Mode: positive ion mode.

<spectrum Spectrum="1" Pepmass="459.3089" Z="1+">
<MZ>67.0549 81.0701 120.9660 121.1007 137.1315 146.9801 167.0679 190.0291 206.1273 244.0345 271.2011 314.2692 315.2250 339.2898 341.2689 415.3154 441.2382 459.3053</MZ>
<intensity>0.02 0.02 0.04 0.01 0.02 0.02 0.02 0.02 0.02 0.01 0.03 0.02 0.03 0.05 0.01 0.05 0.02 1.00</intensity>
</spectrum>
By mass alone: 121.1007 C9H13+, 81.0701 C6H9+, 67.0549 C5H7+.

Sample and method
Sample origin: Homo sapiens
Instrument: 6545 Q-TOF LC/MS
Dataset: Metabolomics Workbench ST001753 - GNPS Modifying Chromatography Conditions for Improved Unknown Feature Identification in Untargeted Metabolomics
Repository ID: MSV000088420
